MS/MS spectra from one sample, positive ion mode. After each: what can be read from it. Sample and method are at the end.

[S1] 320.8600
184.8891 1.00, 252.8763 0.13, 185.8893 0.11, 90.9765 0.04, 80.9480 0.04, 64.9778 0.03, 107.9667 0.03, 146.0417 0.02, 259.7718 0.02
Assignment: Likely inorganic or metal-containing ion. tR 5.1 min.

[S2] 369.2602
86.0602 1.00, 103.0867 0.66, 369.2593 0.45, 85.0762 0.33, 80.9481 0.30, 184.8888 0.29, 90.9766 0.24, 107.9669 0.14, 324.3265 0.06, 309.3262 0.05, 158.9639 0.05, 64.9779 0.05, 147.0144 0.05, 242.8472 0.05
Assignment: Best ion formula, uncertain: C19H38NaO5+. Another ion of the same compound would help confirm this. Some main peaks are unassigned, so the spectrum may be mixed. tR 5.1 min.

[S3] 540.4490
89.0599 1.00, 133.0860 0.58, 71.0859 0.27 C5H11+, 57.0704 0.22 C4H9+, 85.1012 0.20 C6H13+, 200.9522 0.20, 177.1120 0.19, 64.9779 0.14, 327.2012 0.12 C14H31O8+, 523.4197 0.08 C28H59O8+ (loss of NH3), 73.0649 0.06 C4H9O+, 73.0289 0.06 C3H5O2+, 87.0442 0.03, 239.1498 0.03
Assignment: Tentatively CCCCCCCCCCCCCCOCCOCCOCCOCCOCCOCCOCCO or a related isomer (C28H58O8, [M+NH4]+). tR 5.1 min.
Ranked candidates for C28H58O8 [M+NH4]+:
  CCCCCCCCCCCCCCOCCOCCOCCOCCOCCOCCOCCO 0.62
  something else 0.38

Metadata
Mass spectrometer: Q Exactive
Study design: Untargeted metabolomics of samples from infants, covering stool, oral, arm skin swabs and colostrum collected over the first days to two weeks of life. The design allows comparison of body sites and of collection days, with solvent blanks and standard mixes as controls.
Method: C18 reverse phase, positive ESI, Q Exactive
Run type: blank
Repository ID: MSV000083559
